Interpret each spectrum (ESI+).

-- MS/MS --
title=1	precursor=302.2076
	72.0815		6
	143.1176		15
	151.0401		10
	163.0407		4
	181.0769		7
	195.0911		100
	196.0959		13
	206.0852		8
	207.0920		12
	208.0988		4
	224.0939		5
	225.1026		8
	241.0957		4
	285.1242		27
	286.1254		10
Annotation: Likely formula C14H27N3O4 ([M+H]+, ion C14H28N3O4+). Some main peaks are unassigned, so the spectrum may be mixed. Elutes at 172 s.

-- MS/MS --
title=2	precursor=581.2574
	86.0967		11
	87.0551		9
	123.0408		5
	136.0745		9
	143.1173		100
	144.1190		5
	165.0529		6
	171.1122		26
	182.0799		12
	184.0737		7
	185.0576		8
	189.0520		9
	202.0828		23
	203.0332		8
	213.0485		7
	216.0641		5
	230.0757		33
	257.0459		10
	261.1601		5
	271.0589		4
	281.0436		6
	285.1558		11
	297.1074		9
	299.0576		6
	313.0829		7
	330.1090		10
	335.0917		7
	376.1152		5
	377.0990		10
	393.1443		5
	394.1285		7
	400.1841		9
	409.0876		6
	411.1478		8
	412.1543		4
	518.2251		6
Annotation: Fragments with one fitting formula: 87.0551 C3H7N2O+, 86.0967 C5H12N+. Formula: undetermined. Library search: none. Elutes at 175 s.

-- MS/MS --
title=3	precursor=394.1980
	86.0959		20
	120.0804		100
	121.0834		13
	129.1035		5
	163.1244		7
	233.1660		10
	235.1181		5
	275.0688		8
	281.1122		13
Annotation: Likely formula C19H27N3O6 ([M+H]+, ion C19H28N3O6+). Elutes at 179 s.
Peaks: 281.1122 C13H17N2O5+ | 235.1181 C10H19O6+ | 120.0804 C8H10N+ | 86.0959 C5H12N+
Structure candidates for C19H27N3O6 [M+H]+, most likely first: Leu-Phe-Asp, CC(C)CC(N)C(=O)NC(Cc1ccccc1)C(=O)NC(CC(=O)O)C(=O)O: 18% | Ile-Phe-Asp, CCC(C)C(N)C(=O)NC(Cc1ccccc1)C(=O)NC(CC(=O)O)C(=O)O: 5% | other: 77%

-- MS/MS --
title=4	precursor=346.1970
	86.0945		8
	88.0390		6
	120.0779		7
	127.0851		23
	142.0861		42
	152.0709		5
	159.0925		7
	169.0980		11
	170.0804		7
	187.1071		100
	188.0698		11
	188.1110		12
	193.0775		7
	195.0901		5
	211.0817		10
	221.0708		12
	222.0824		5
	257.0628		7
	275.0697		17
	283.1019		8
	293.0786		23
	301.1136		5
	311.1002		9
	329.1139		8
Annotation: Likely formula C15H27N3O6 ([M+H]+, ion C15H28N3O6+). This scan alone may not settle the call. Elutes at 179 s.
Peaks: 188.0698 C11H10NO2+ | 187.1071 C8H15N2O3+ | 170.0804 C8H12NO3+ | 152.0709 C8H10NO2+ | 142.0861 C7H12NO2+ | 88.0390 C3H6NO2+

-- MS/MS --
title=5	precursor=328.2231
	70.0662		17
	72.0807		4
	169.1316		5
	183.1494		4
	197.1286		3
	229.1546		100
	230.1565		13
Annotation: Tentatively Diprotin B, CC(C)CC(NC(=O)C1CCCN1C(=O)C(N)C(C)C)C(=O)O or a related isomer (C16H29N3O4, [M+H]+). Likely class: Carboxylic acids and derivatives. Elutes at 183 s.
Peaks: 229.1546 C11H21N2O3+ | 72.0807 C4H10N+
Structure candidates for C16H29N3O4 [M+H]+, most likely first: Diprotin B, CC(C)CC(NC(=O)C1CCCN1C(=O)C(N)C(C)C)C(=O)O: 30% | CCC(C)C(NC(=O)C1CCCN1C(=O)C(N)C(C)C)C(=O)O: 11% | other: 59%

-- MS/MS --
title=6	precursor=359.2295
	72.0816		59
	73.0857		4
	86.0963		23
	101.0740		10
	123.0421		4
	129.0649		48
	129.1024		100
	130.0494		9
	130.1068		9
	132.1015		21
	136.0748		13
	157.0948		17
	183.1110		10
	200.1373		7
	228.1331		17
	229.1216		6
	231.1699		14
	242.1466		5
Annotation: Best ion formula, uncertain: C16H31N4O5+. Elutes at 185 s.
Peaks: 231.1699 C11H23N2O3+ | 228.1331 C10H18N3O3+ | 136.0748 C8H10NO+ | 132.1015 C6H14NO2+ | 130.0494 C5H8NO3+ | 129.1024 C6H13N2O+ | 129.0649 C5H9N2O2+ | 86.0963 C5H12N+ | 72.0816 C4H10N+
Structure candidates for C16H30N4O5 [M+H]+, most likely first: Gln-Val-Ile, CCC(C)C(NC(=O)C(NC(=O)C(N)CCC(N)=O)C(C)C)C(=O)O: 5% | Gln-Val-Leu, CC(C)CC(NC(=O)C(NC(=O)C(N)CCC(N)=O)C(C)C)C(=O)O: 5% | CCC(C)C(NC(=O)C(NC(=O)CNC(=O)C(C)N)C(C)C)C(=O)O (in silico): 3% | other: 87%

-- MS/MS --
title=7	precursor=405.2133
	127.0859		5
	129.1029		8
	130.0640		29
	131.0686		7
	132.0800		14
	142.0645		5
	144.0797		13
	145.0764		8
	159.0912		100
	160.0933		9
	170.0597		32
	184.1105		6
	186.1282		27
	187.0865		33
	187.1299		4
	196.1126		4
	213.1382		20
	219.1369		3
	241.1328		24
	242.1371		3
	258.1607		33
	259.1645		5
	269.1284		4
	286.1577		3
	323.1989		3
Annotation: Tentatively CC(C)C(NC(=O)C(N)Cc1c[nH]c2ccccc12)C(=O)NC(C(=O)O)C(C)O or a related isomer (C20H28N4O5, [M+H]+). Elutes at 191 s.
Peaks: 269.1284 C16H17N2O2+ | 241.1328 C15H17N2O+ | 213.1382 C14H17N2+ | 196.1126 C14H14N+ | 187.0865 C11H11N2O+ | 186.1282 C13H16N+ | 184.1105 C13H14N+ | 170.0597 C11H8NO+ | 159.0912 C10H11N2+ | 145.0764 C9H9N2+ | 144.0797 C10H10N+ | 142.0645 C10H8N+ | 132.0800 C9H10N+ | 130.0640 C9H8N+ | 129.1029 C6H13N2O+ | 127.0859 C6H11N2O+
Structure candidates for C20H28N4O5 [M+H]+, most likely first: CC(C)C(NC(=O)C(N)Cc1c[nH]c2ccccc12)C(=O)NC(C(=O)O)C(C)O: 64% | other: 36%

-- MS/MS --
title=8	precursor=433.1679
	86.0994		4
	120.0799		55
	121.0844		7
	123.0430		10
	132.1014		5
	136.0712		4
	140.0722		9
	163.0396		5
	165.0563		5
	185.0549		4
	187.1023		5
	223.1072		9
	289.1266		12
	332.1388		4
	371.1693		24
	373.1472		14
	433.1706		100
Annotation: Precursor loses C2H4O2 to 373.1472. Fragments with one fitting formula: 120.0799 C8H10N+. Often a marker: 120.0799 (phenylalanine immonium); isomers are possible. Formula: undetermined. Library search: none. Elutes at 193 s.

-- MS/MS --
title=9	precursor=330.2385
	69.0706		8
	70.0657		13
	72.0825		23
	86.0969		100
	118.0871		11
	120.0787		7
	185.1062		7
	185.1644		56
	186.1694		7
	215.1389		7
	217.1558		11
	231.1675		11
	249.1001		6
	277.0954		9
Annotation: Likely formula C16H31N3O4 ([M+H]+, ion C16H32N3O4+). Elutes at 196 s.
Peaks: 217.1558 C13H19N3+• | 215.1389 C10H19N2O3+ | 185.1644 C10H21N2O+ | 86.0969 C5H12N+ | 70.0657 C4H8N+ | 69.0706 C5H9+
Structure candidates for C16H31N3O4 [M+H]+, most likely first: Leu-Val-Val, CC(C)CC(N)C(=O)NC(C(=O)NC(C(=O)O)C(C)C)C(C)C: 11% | Ile-Val-Val, CCC(C)C(N)C(=O)NC(C(=O)NC(C(=O)O)C(C)C)C(C)C: 5% | Val-Ile-Val, CCC(C)C(NC(=O)C(N)C(C)C)C(=O)NC(C(=O)O)C(C)C: 5% | Val-Leu-Val, CC(C)CC(NC(=O)C(N)C(C)C)C(=O)NC(C(=O)O)C(C)C: 3% | other: 76%

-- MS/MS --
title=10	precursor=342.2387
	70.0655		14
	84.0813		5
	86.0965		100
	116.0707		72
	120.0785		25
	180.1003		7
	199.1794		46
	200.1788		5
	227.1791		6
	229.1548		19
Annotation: Tentatively Ile-Ile-Pro, CCC(C)C(N)C(=O)NC(C(=O)N1CCCC1C(=O)O)C(C)CC or a related isomer (C17H31N3O4, [M+H]+). Elutes at 198 s.
Peaks: 229.1548 C11H21N2O3+ | 199.1794 C11H23N2O+ | 116.0707 C5H10NO2+ | 86.0965 C5H12N+ | 84.0813 C5H10N+ | 70.0655 C4H8N+
Structure candidates for C17H31N3O4 [M+H]+, most likely first: Ile-Ile-Pro, CCC(C)C(N)C(=O)NC(C(=O)N1CCCC1C(=O)O)C(C)CC: 25% | Ile-Leu-Pro, CCC(C)C(N)C(=O)NC(CC(C)C)C(=O)N1CCCC1C(=O)O: 8% | Leu-Ile-Pro, CCC(C)C(NC(=O)C(N)CC(C)C)C(=O)N1CCCC1C(=O)O: 5% | Leu-Leu-Pro, CC(C)CC(N)C(=O)NC(CC(C)C)C(=O)N1CCCC1C(=O)O: 5% | other: 57%

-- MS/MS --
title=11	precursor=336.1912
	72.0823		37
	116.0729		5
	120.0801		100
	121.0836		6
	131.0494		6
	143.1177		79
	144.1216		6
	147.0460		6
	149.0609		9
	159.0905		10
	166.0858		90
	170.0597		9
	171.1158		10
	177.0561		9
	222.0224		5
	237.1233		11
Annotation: Tentatively Ala-Val-Phe, CC(N)C(=O)NC(C(=O)NC(Cc1ccccc1)C(=O)O)C(C)C or a related isomer (C17H25N3O4, [M+H]+). Elutes at 200 s.
Peaks: 237.1233 C12H17N2O3+ | 171.1158 C13H15+ | 170.0597 C11H8NO+ | 166.0858 C9H12NO2+ | 159.0905 C10H11N2+ | 143.1177 C7H15N2O+ | 131.0494 C9H7O+ | 120.0801 C8H10N+
Structure candidates for C17H25N3O4 [M+H]+, most likely first: Ala-Val-Phe, CC(N)C(=O)NC(C(=O)NC(Cc1ccccc1)C(=O)O)C(C)C: 25% | Val-Ala-Phe, CC(NC(=O)C(N)C(C)C)C(=O)NC(Cc1ccccc1)C(=O)O: 7% | other: 68%

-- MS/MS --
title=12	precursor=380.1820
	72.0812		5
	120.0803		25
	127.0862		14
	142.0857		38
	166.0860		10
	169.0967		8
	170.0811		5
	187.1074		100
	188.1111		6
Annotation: Tentatively Asp-Val-Phe, CC(C)C(NC(=O)C(N)CC(=O)O)C(=O)NC(Cc1ccccc1)C(=O)O or a related isomer (C18H25N3O6, [M+H]+). Elutes at 203 s.
Peaks: 187.1074 C8H15N2O3+ | 170.0811 C8H12NO3+ | 169.0967 C8H13N2O2+ | 166.0860 C9H12NO2+ | 142.0857 C7H12NO2+ | 127.0862 C6H11N2O+ | 120.0803 C8H10N+ | 72.0812 C4H10N+
Structure candidates for C18H25N3O6 [M+H]+, most likely first: Asp-Val-Phe, CC(C)C(NC(=O)C(N)CC(=O)O)C(=O)NC(Cc1ccccc1)C(=O)O: 70% | other: 30%

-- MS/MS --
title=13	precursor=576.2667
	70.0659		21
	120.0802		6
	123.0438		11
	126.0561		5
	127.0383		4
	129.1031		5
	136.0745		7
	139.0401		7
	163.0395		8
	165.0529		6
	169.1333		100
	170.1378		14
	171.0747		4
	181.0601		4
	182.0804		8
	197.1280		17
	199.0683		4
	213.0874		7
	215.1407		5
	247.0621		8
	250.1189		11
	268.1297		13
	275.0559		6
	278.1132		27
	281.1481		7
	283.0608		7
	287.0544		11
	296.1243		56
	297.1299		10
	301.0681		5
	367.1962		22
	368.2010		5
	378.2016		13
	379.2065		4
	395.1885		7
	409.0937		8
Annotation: Likely formula C27H37N5O9 ([M+H]+, ion C27H38N5O9+). Elutes at 208 s.
Peaks: 378.2016 C19H28N3O5+ | 296.1243 C13H18N3O5+ | 281.1481 C14H21N2O4+ | 278.1132 C13H16N3O4+ | 250.1189 C12H16N3O3+ | 213.0874 C9H13N2O4+ | 197.1280 C10H17N2O2+ | 182.0804 C9H12NO3+ | 169.1333 C9H17N2O+ | 163.0395 C9H7O3+ | 136.0745 C8H10NO+ | 127.0383 C6H7O3+ | 123.0438 C7H7O2+ | 120.0802 C8H10N+ | 70.0659 C4H8N+
Structure candidates for C27H37N5O9 [M+H]+, most likely first: CC(C)C(NC(=O)C1CCCN1C(=O)C(CO)NC(=O)C1CCC(=O)N1)C(=O)NC(Cc1ccc(O)cc1)C(=O)O (in silico): 11% | other: 89%

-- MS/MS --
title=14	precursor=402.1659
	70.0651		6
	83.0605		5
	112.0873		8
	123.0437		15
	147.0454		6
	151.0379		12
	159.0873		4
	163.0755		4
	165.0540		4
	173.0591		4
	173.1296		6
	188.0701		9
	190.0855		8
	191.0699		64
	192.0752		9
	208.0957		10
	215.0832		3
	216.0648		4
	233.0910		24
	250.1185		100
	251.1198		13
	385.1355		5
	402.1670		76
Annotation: Likely formula C20H23N3O6 ([M+H]+, ion C20H24N3O6+). Elutes at 211 s.
Peaks: 402.1670 precursor | 250.1185 C12H16N3O3+ | 233.0910 C12H13N2O3+ | 208.0957 C11H14NO3+ | 191.0699 C11H11O3+ | 190.0855 C11H12NO2+ | 188.0701 C11H10NO2+ | 173.0591 C11H9O2+ | 165.0540 C9H9O3+ | 151.0379 C8H7O3+ | 123.0437 C7H7O2+ | 112.0873 C5H10N3+ | 83.0605 C4H7N2+ | 70.0651 C4H8N+

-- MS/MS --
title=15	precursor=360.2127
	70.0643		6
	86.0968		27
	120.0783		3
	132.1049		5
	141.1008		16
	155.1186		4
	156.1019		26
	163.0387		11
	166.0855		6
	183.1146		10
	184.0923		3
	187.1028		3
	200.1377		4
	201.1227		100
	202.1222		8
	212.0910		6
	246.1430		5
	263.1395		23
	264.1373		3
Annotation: Tentatively Asp-Leu-Ile, CCC(C)C(NC(=O)C(CC(C)C)NC(=O)C(N)CC(=O)O)C(=O)O or a related isomer (C16H29N3O6, [M+H]+). Likely class: Polypeptides. Elutes at 213 s.
Peaks: 263.1395 C14H19N2O3+ | 246.1430 C10H20N3O4+ | 212.0910 C10H14NO4+ | 202.1222 C13H16NO+ | 201.1227 C9H17N2O3+ | 166.0855 C9H12NO2+ | 163.0387 C9H7O3+ | 156.1019 C8H14NO2+ | 86.0968 C5H12N+ | 70.0643 C4H8N+
Structure candidates for C16H29N3O6 [M+H]+, most likely first: Asp-Ile-Ile, CCC(C)C(NC(=O)C(NC(=O)C(N)CC(=O)O)C(C)CC)C(=O)O: 11% | Asp-Leu-Ile, CCC(C)C(NC(=O)C(CC(C)C)NC(=O)C(N)CC(=O)O)C(=O)O: 8% | Asp-Leu-Leu, CC(C)CC(NC(=O)C(CC(C)C)NC(=O)C(N)CC(=O)O)C(=O)O: 7% | Asp-Ile-Leu, CCC(C)C(NC(=O)C(N)CC(=O)O)C(=O)NC(CC(C)C)C(=O)O: 7% | other: 67%

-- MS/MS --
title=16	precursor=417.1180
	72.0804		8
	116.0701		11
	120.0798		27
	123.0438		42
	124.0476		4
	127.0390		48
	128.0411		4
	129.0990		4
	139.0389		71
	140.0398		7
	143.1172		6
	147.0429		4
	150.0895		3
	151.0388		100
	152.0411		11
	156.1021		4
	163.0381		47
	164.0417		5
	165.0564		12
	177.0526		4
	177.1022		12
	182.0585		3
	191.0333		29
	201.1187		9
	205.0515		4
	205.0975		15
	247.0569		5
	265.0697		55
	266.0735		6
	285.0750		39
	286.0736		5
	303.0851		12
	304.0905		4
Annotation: Formula candidates: C20H19F2N4O2S+ (score 0.83, explains 100%). Top candidate: [M+H]+ of C20H18F2N4O2S. If C20H19F2N4O2S+: fragments: 205.0975 C11H13N2O2+, 191.0333 C8H9F2OS+, 165.0564 C7H6FN4+, 163.0381 C7H9F2S+, 151.0388 C6H9F2S+, 147.0429 C9H7O2+, 139.0389 C5H9F2S+, 127.0390 C4H9F2S+, 123.0438 C7H7O2+, 120.0798 C8H10N+, 116.0701 C5H10NO2+, 72.0804 C4H10N+. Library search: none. Elutes at 221 s.

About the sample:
Source given for the study: food metagenome
Instrument: maXis
Study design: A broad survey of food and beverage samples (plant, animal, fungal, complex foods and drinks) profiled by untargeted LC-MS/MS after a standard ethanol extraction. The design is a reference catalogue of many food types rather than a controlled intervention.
Food category: food_source_plant
Method: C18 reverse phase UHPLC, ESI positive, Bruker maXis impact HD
Setting: solid material, frozen
Material: Chocolate_sweet_or_dark
Extract: ethanol-water (19:1)
Dataset: GFOP - Food - Beverage - Data set 1
Keywords: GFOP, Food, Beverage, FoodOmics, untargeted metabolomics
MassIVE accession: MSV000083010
